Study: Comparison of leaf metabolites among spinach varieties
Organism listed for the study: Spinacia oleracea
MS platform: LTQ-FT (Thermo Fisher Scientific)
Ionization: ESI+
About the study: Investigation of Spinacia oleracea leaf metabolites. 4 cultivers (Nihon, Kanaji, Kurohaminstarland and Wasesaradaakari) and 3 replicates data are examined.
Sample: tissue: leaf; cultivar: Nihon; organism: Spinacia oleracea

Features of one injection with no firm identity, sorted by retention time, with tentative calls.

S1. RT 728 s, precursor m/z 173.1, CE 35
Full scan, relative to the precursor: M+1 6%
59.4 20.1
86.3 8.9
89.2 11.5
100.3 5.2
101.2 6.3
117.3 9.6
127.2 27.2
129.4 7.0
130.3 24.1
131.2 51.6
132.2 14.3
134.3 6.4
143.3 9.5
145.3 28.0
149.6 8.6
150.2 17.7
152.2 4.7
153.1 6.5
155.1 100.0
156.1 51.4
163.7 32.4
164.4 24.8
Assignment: Tentative composition C8H17N2O2+. The call may need more than this one scan.

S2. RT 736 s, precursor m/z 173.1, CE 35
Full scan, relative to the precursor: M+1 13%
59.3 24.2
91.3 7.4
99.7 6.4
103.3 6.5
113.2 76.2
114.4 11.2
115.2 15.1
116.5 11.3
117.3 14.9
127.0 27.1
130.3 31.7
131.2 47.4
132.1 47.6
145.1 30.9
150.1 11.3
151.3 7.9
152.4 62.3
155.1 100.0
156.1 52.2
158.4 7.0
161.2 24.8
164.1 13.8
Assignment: Tentative composition C8H17N2O2+. The call may need more than this one scan.

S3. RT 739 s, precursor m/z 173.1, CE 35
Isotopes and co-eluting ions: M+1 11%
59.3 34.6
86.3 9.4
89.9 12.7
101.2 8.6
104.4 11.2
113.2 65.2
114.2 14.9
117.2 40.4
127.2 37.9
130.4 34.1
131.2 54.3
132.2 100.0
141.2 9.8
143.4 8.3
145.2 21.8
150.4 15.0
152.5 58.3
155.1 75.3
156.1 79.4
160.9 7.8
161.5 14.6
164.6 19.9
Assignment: Tentative composition C8H17N2O2+. The call may need more than this one scan.

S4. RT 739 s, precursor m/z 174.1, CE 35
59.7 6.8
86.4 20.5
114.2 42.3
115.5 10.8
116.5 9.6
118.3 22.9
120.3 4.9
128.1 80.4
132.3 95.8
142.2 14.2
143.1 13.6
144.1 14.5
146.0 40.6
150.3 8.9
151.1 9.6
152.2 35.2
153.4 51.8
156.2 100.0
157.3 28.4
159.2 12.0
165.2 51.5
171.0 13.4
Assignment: Tentative composition C9H20NS+. The call may need more than this one scan.

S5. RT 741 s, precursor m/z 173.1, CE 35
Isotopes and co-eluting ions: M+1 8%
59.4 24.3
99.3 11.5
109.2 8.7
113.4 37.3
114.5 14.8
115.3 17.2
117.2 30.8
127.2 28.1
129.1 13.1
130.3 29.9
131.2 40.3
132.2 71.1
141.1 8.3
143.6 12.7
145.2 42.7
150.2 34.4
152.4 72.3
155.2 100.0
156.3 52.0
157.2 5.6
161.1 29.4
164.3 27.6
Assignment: Tentative composition C8H17N2O2+. The call may need more than this one scan.

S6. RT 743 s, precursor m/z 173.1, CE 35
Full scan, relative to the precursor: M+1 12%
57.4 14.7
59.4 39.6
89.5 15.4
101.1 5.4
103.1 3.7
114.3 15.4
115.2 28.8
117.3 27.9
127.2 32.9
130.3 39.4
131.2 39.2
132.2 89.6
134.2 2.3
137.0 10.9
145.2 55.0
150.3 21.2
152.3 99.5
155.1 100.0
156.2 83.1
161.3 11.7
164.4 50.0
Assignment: Tentative composition C8H17N2O2+. The call may need more than this one scan.

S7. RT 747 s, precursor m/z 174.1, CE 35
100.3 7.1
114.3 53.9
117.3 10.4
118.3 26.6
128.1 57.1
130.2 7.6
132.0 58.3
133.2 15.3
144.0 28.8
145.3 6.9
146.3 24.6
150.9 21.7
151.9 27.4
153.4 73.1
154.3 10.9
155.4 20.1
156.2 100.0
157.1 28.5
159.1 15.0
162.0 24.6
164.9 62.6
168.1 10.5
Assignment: Tentative composition C9H20NS+. The call may need more than this one scan.

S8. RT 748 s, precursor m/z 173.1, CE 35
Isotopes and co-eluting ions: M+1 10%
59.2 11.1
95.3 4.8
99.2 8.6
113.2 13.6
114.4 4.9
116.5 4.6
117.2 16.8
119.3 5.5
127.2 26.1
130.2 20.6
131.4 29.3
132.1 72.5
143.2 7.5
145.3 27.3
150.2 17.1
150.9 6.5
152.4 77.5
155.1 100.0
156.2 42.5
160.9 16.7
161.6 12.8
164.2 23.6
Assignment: Tentative composition C8H17N2O2+. The call may need more than this one scan.

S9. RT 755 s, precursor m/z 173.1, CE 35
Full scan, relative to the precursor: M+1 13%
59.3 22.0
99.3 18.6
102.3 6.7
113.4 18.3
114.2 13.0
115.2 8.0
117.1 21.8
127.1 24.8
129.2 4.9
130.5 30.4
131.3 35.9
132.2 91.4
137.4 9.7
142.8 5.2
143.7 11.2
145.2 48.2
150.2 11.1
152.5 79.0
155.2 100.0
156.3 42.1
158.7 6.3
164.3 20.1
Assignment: Tentative composition C8H17N2O2+. The call may need more than this one scan.

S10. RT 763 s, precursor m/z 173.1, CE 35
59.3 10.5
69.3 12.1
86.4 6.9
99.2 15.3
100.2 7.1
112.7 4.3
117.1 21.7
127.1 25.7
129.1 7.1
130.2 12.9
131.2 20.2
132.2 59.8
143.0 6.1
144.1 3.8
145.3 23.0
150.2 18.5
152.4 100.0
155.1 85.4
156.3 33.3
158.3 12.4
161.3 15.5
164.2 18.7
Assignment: Tentative composition C8H17N2O2+. The call may need more than this one scan.

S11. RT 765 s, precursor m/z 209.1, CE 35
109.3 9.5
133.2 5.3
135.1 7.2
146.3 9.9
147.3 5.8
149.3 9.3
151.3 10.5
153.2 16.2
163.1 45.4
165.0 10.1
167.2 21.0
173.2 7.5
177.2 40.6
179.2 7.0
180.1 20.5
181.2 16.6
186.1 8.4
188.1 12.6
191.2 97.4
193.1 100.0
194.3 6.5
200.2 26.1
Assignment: Tentative composition C11H17N2O2+. The call may need more than this one scan.

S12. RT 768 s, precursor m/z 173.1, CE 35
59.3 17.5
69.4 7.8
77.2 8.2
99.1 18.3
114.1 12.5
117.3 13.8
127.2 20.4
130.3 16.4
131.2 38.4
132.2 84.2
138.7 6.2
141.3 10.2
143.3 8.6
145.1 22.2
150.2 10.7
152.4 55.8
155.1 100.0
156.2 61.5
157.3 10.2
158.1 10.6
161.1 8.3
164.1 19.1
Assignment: Tentative composition C8H17N2O2+. The call may need more than this one scan.

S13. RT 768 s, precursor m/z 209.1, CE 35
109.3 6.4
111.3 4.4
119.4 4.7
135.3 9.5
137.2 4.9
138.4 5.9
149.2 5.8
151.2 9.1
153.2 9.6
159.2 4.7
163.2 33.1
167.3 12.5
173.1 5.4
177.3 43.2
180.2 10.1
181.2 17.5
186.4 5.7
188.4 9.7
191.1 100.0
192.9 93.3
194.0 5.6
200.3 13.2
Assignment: Tentative composition C11H17N2O2+. The call may need more than this one scan.

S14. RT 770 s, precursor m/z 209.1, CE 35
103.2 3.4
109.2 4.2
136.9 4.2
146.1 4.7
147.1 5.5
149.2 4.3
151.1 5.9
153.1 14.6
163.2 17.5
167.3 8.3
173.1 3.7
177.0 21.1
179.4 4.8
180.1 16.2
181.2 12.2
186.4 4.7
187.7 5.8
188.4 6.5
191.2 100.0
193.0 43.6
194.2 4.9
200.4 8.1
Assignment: Tentative composition C11H17N2O2+. The call may need more than this one scan.

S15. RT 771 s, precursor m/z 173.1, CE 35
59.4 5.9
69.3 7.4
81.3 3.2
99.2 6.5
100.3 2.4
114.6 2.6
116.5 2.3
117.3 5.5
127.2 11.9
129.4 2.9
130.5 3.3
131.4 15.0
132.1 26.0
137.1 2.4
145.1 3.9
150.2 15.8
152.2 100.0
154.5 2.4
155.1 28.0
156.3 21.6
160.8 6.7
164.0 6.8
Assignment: Tentative composition C8H17N2O2+. The call may need more than this one scan.

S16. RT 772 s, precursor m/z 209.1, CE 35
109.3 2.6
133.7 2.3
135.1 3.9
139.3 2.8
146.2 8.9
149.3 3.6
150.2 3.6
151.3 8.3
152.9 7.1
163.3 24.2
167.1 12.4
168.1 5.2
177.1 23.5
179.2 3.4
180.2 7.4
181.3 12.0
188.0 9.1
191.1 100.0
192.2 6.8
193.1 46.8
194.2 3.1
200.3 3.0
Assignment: Tentative composition C11H17N2O2+. The call may need more than this one scan.

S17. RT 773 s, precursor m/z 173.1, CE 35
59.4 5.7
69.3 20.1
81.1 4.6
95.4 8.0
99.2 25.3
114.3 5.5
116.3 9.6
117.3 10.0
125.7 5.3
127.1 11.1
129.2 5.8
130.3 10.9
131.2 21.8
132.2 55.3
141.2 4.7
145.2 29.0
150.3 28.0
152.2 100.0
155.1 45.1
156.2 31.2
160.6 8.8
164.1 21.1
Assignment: Tentative composition C8H17N2O2+. The call may need more than this one scan.

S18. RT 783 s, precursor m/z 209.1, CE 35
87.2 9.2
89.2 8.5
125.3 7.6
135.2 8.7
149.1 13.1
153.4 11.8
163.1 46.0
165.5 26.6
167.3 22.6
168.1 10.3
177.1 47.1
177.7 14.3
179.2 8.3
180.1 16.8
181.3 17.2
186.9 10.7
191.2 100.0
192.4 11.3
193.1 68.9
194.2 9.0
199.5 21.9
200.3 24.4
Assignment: Tentative composition C11H17N2O2+. The call may need more than this one scan.

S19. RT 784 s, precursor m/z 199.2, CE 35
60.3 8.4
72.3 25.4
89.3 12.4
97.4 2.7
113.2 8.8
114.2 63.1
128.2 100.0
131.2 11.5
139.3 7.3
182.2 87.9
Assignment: Tentative composition C10H23N4+. The call may need more than this one scan.

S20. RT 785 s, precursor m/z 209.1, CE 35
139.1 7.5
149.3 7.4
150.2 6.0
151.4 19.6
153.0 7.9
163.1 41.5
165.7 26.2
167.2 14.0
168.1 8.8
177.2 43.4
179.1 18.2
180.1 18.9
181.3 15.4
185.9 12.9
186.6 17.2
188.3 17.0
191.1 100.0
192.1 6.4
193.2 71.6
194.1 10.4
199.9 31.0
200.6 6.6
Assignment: Tentative composition C11H17N2O2+. The call may need more than this one scan.

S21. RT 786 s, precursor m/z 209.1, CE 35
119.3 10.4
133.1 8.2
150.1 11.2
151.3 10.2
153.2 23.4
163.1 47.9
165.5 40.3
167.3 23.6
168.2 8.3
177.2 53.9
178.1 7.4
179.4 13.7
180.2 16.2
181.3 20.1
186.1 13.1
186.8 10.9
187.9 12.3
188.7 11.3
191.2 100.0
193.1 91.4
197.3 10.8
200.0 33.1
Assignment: Tentative composition C11H17N2O2+. The call may need more than this one scan.

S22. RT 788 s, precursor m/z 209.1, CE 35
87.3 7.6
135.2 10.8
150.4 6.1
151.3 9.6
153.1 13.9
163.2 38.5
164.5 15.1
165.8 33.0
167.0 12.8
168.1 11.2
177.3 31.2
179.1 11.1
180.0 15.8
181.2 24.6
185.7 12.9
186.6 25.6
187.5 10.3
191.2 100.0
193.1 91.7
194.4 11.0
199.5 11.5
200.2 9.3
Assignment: Tentative composition C11H17N2O2+. The call may need more than this one scan.
